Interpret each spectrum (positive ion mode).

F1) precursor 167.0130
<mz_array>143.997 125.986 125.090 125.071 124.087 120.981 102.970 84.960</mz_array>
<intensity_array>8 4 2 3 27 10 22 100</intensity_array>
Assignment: Reads as calcium adduct ion (CaC5H7N2O2+). (p = 0.89). Retention 3.5 min.

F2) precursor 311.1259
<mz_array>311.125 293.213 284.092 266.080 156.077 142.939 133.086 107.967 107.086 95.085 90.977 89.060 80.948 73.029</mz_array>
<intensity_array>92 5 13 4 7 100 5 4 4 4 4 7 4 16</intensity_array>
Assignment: Tentative composition C19H19O4+. The call may need more than this one scan. Much of the strong signal is not assigned to this ion. Retention 3.9 min.

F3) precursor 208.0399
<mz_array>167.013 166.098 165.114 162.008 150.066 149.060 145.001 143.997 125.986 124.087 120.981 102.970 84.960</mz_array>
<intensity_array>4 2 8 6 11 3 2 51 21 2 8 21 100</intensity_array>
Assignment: Reads as calcium adduct ion (CaC7H10N3O2+). (p = 0.80). Retention 3.8 min.

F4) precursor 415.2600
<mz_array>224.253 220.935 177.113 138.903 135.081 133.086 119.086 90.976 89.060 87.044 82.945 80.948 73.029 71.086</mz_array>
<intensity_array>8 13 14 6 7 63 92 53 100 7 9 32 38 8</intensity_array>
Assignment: By mass alone: 119.086 C9H11+, 89.060 C4H9O2+, 87.044 C4H7O2+, 73.029 C3H5O2+, 71.086 C5H11+. Often a marker: 89.060 (polyethylene glycol unit); isomers are possible. Formula candidates: C22H40O5P+ 0.26. Retention 3.9 min.

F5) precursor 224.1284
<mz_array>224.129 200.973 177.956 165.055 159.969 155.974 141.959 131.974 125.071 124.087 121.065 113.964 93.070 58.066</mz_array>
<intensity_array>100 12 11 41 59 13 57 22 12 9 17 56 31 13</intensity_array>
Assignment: Tentative composition C12H18NO3+. Much of the strong signal is not assigned to this ion. Retention 3.9 min.

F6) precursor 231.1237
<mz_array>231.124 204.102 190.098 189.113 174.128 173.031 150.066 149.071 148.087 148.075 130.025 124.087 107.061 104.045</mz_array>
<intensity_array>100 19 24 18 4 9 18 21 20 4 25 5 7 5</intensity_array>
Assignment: Tentative composition C12H15N4O+. The call may need more than this one scan. (p = 0.60). Retention 3.9 min.
Peak assignments: m/z 231.124 C12H15N4O+ (precursor); m/z 190.098 C10H12N3O+ (loss of C2H3N); m/z 189.113 C10H13N4+ (loss of C2H2O); m/z 150.066 C7H8N3O+ (loss of C5H7N); m/z 149.071 C8H9N2O+ (loss of C4H6N2); m/z 148.087 C8H10N3+ (loss of C4H5NO); m/z 148.075 C9H10NO+ (loss of C3H5N3); m/z 124.087 C6H10N3+; m/z 107.061 C6H7N2+

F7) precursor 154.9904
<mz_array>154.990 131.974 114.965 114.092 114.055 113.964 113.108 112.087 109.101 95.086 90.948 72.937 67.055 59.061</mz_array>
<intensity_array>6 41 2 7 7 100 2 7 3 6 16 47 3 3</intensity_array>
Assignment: Likely inorganic or metal-containing ion. (p = 0.80). Retention 3.5 min.

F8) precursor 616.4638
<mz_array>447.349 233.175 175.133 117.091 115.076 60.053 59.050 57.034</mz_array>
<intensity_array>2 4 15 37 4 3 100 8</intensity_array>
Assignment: [M+NH4]+ of C30H62O11, probably PPG (10), CC(O)COC(C)COC(C)COC(C)COC(C)COC(C)COC(C)COC(C)COC(C)COC(C)CO. Likely class: Organooxygen compounds. (p = 0.81). Retention 3.5 min.
Peak assignments: m/z 233.175 C12H25O4+; m/z 175.133 C9H19O3+; m/z 117.091 C6H13O2+; m/z 59.050 C3H7O+; m/z 57.034 C3H5O+
Chance of each structure for C30H62O11 [M+NH4]+: 0.81 PPG (10), CC(O)COC(C)COC(C)COC(C)COC(C)COC(C)COC(C)COC(C)COC(C)COC(C)CO; 0.06 CC(O)COC(C)COC(C)COC(C)COC(C)COCC(C)OCC(C)OCC(C)OCC(C)OCC(C)O; 0.13 something else

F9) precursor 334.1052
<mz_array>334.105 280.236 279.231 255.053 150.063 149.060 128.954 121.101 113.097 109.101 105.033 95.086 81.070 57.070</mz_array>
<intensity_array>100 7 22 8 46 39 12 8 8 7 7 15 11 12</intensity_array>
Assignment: Ion formula C18H17NNaO4+; adduct and structure open. This ion alone may not settle the call. Retention 3.5 min.

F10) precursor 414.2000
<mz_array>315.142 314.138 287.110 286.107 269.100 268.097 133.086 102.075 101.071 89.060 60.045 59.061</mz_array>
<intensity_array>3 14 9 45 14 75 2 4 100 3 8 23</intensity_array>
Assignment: By mass alone: 101.071 C4H9N2O+, 60.045 C2H6NO+, 59.061 C2H7N2+. Retention 3.6 min.

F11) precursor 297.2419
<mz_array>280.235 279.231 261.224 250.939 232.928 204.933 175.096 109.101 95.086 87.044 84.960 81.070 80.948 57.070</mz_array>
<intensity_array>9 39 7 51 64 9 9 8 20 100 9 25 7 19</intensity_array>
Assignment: Ion C18H33O3+, likely [M+H]+ of C18H32O3; structure open. (p = 0.73). Retention 3.7 min.
Peak assignments: m/z 279.231 C18H31O2+ (loss of H2O); m/z 261.224 C18H29O+ (loss of 2 H2O); m/z 109.101 C8H13+; m/z 95.086 C7H11+; m/z 87.044 C4H7O2+; m/z 81.070 C6H9+; m/z 57.070 C4H9+

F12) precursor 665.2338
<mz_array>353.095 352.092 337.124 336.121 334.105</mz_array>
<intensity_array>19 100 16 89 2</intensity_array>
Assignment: Formula candidates: C28H41O18+ 0.08. Retention 3.6 min.

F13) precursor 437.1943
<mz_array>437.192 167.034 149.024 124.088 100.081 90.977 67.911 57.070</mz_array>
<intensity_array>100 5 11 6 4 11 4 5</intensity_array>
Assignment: Tentative composition C24H30NaO6+. This scan alone may not settle the call. (p = 0.72). Retention 3.7 min.
Peak assignments: m/z 437.192 C24H30NaO6+ (precursor); m/z 167.034 C8H7O4+; m/z 149.024 C8H5O3+; m/z 57.070 C4H9+

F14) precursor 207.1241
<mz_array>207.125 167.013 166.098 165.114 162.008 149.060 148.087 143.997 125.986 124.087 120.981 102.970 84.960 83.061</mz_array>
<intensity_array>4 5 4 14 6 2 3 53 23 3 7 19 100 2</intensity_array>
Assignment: Tentative composition C10H15N4O+. The call may need more than this one scan. Much of the strong signal is not assigned to this ion. Retention 3.8 min.

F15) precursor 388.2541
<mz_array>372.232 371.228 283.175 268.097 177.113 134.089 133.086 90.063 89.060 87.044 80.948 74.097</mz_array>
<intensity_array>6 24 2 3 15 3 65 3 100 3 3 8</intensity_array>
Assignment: [M+NH4]+ of C16H34O9, probably Octaethylene glycol, OCCOCCOCCOCCOCCOCCOCCOCCO. (p = 0.89). Retention 3.7 min.
Peak assignments: m/z 371.228 C16H35O9+ (loss of NH3); m/z 177.113 C8H17O4+ from *CCOCCOCCOCCO; m/z 133.086 C6H13O3+ from *CCOCCOCCO; m/z 89.060 C4H9O2+ from *CCOCCO
Chance of each structure for C16H34O9 [M+NH4]+: 0.89 Octaethylene glycol, OCCOCCOCCOCCOCCOCCOCCOCCO; 0.11 something else

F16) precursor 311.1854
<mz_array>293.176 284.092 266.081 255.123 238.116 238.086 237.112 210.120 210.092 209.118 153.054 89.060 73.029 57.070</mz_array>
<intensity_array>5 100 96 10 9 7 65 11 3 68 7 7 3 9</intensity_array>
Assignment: Tentative composition C17H27O5+. This scan alone may not settle the call. Much of the strong signal is not assigned to this ion. Retention 3.5 min.

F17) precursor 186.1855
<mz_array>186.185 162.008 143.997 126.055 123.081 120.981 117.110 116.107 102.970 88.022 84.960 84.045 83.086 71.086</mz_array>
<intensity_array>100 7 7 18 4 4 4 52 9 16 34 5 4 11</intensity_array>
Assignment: Ion C11H24NO+, likely [M+H]+ of C11H23NO; structure open. Retention 3.7 min.

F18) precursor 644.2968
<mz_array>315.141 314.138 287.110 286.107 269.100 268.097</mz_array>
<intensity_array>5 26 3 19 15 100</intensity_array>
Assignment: [2M+NH4]+ of C18H19NO4, probably Coumarin 314, CCOC(=O)c1cc2cc3c4c(c2oc1=O)CCCN4CCC3. This ion alone may not settle the call. (p = 0.77). Retention 3.6 min.
Peak assignments: m/z 314.138 C18H20NO4+; m/z 286.107 C16H16NO4+ from *OC(=O)c1cc2cc3c4c(c2oc1=O)CCCN4CCC3; m/z 268.097 C16H14NO3+ from *C(=O)c1cc2cc3c4c(c2oc1=O)CCCN4CCC3

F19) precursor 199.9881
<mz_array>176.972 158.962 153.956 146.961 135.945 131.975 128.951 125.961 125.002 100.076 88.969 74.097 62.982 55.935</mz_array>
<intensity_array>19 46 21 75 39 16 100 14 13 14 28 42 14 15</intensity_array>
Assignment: Likely inorganic or metal-containing ion. (p = 0.80). Retention 3.5 min.

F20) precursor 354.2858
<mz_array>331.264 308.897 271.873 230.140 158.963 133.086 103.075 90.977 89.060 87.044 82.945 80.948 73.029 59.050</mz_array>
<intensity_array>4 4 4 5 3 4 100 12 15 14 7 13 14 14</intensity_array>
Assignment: Ion C17H40NO6+, likely [M+NH4]+ of C17H36O6; structure open. (p = 0.83). Retention 3.8 min.
Peak assignments: m/z 133.086 C6H13O3+; m/z 103.075 C5H11O2+; m/z 89.060 C4H9O2+; m/z 87.044 C4H7O2+; m/z 73.029 C3H5O2+; m/z 59.050 C3H7O+
Chance of each structure for C17H36O6 [M+NH4]+: 0.15 CCCCCCOCCOCCOCCOCCOCCOC; 0.85 something else

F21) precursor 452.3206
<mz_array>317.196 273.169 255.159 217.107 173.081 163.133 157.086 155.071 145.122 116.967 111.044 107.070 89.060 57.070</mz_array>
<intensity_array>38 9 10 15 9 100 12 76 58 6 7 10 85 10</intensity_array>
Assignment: [M+NH4]+ of C22H42O8; best candidate, uncertain: Bis[2-(2-butoxyethoxy)ethyl] hexandioate, CCCCOCCOCCOC(=O)CCCCC(=O)OCCOCCOCCCC. (p = 0.70). Retention 3.9 min.
Peak assignments: m/z 217.107 C10H17O5+; m/z 173.081 C8H13O4+; m/z 163.133 C8H19O3+; m/z 157.086 C8H13O3+; m/z 155.071 C8H11O3+; m/z 145.122 C8H17O2+; m/z 111.044 C6H7O2+; m/z 107.070 C4H11O3+; m/z 89.060 C4H9O2+; m/z 57.070 C4H9+
Chance of each structure for C22H42O8 [M+NH4]+: 0.70 Bis[2-(2-butoxyethoxy)ethyl] hexandioate, CCCCOCCOCCOC(=O)CCCCC(=O)OCCOCCOCCCC; 0.03 bis[2-(2-butoxyethoxy)ethyl] 2-propylpropanedioate, CCCCOCCOCCOC(=O)C(CCC)C(=O)OCCOCCOCCCC; 0.27 something else

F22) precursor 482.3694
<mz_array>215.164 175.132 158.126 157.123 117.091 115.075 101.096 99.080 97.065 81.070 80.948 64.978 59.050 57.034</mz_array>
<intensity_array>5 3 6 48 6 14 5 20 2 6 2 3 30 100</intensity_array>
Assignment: Ion C24H52NO8+, likely [M+NH4]+ of C24H48O8; structure open. (p = 0.87). Retention 3.8 min.
Peak assignments: m/z 215.164 C12H23O3+; m/z 157.123 C9H17O2+; m/z 117.091 C6H13O2+; m/z 115.075 C6H11O2+; m/z 101.096 C6H13O+; m/z 99.080 C6H11O+; m/z 81.070 C6H9+; m/z 59.050 C3H7O+; m/z 57.034 C3H5O+
Chance of each structure for C24H48O8 [M+NH4]+: 0.22 C=CCOCC(C)OCC(C)OCC(C)OCC(C)OCC(C)OCC(C)OCC(C)O (in silico); 0.78 something else

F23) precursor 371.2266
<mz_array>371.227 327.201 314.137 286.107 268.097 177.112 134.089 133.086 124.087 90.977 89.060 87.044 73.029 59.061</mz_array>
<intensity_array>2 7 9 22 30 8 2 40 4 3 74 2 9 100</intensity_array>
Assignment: Tentative composition C16H35O9+. Much of the strong signal is not assigned to this ion. Retention 3.6 min.

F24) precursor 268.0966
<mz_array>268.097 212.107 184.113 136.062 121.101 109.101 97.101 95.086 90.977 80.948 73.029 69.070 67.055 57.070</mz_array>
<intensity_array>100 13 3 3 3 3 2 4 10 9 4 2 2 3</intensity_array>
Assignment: Tentative composition C16H14NO3+. Retention 3.7 min.

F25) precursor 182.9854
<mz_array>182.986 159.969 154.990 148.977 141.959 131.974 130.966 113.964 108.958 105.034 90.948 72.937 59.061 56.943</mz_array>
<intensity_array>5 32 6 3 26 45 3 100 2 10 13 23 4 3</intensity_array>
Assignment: Likely inorganic or metal-containing ion. (p = 0.80). Retention 3.7 min.

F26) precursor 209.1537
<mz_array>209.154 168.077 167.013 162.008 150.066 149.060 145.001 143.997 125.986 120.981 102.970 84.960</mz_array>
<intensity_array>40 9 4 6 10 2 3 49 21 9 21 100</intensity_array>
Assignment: Ion formula C13H21O2+; adduct and structure open. This scan alone may not settle the call. Much of the strong signal is not assigned to this ion. Retention 3.5 min.

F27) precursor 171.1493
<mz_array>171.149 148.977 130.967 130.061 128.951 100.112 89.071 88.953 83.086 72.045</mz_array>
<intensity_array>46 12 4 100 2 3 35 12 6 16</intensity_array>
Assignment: Ion C9H19N2O+, likely [M+H]+ of C9H18N2O; structure open. Much of the strong signal is not assigned to this ion. Retention 3.9 min.

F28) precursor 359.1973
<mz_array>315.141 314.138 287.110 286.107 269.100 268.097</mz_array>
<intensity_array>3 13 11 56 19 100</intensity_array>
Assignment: Tentative composition C20H27N2O4+. Much of the strong signal is not assigned to this ion. Retention 3.6 min.

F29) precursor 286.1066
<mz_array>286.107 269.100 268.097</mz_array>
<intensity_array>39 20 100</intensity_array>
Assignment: [M+H]+ of C16H15NO4, probably Coumarin 343, O=C(O)c1cc2cc3c4c(c2oc1=O)CCCN4CCC3. Likely class: Coumarins and derivatives. (p = 0.82). Retention 3.6 min.
Peak assignments: m/z 286.107 C16H16NO4+ (precursor); m/z 268.097 C16H14NO3+ (loss of H2O)
Chance of each structure for C16H15NO4 [M+H]+: 0.82 Coumarin 343, O=C(O)c1cc2cc3c4c(c2oc1=O)CCCN4CCC3; 0.18 something else

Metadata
Source: Homo sapiens
Mass spectrometer: Q Exactive
Sample: run type: standard; extract: ethanol-water (9:1); method: C18 reverse phase, positive ESI, Q Exactive
MassIVE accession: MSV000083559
